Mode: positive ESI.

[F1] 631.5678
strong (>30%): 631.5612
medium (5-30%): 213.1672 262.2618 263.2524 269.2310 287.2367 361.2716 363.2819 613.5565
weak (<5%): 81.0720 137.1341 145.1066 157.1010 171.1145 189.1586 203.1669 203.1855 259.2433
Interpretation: By mass alone: 137.1341 C10H17+. Formula: undetermined. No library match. Observed at 8.6 min.

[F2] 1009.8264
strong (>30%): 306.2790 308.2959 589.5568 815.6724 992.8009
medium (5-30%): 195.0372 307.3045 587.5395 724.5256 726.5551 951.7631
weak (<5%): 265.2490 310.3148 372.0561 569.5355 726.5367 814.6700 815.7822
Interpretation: Mass differences fit NH3 to 992.8009. Ion formula probably C59H114N2O8P+. Estimated probability 0.65. Observed at 8.9 min.
Possible structures for C59H110NO8P [M+NH4]+ (probability): CCCCCC=CCC=CCCCCCCCC(=O)OC(COCCCCCCCCC=CCCCCCCCC)COP(=O)(O)OCCNC(=O)CCCCCCCC=CCCCCCCCC 26%; other 74%

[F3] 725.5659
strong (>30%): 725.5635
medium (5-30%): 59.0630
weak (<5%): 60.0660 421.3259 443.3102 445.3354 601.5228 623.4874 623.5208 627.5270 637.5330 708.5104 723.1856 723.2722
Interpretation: Composition C44H78NaO6+; not identified further. Another ion of the same compound would help confirm this. Observed at 8.9 min.

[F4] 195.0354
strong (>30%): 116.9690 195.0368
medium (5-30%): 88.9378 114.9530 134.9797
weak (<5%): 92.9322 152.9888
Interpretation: Reads as inorganic or metal-containing ion. Estimated probability 0.80. Observed at 8.9 min.

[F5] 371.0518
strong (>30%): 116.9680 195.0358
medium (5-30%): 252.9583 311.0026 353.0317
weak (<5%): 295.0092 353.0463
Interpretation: Reads as metal adduct ion. This scan alone may not settle the call. Estimated probability 0.76. Observed at 8.9 min.

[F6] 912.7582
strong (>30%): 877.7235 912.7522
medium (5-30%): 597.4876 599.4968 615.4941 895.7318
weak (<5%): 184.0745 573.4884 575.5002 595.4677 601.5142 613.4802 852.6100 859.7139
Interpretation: Mass differences fit NH3 to 895.7318, H2O + NH3 to 877.7235. Formula: undetermined. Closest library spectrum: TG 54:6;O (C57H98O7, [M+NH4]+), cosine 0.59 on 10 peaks; too weak to name it. Observed at 8.9 min.

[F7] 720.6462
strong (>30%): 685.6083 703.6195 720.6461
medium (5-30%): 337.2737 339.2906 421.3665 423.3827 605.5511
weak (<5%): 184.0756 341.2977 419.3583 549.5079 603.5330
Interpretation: Composition C45H86NO5+; not identified further. Class: Glycerolipids. Estimated probability 0.99. Observed at 9.1 min.

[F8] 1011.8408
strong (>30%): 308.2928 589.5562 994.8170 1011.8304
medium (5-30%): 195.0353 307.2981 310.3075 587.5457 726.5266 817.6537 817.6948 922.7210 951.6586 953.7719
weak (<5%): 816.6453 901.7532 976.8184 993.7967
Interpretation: Mass differences fit NH3 to 994.8170. Peaks explained: 994.8170 C59H113NO8P+, 308.2928 C20H38NO+. Likely formula C59H112NO8P ([M+NH4]+, ion C59H116N2O8P+). Estimated probability 0.71. Observed at 9.1 min.
Possible structures for C59H112NO8P [M+NH4]+ (probability): CCCCCC=CCC=CCCCCCCCC(=O)OC(COCCCCCCCCCCCCCCCCCC)COP(=O)(O)OCCNC(=O)CCCCCCCC=CCCCCCCCC 27%; other 73%

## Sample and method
Organism: Mus musculus
Sample metadata: genotype: db/m control; method: positive ion mode; health: control; material: Sciatic Nerve
Dataset: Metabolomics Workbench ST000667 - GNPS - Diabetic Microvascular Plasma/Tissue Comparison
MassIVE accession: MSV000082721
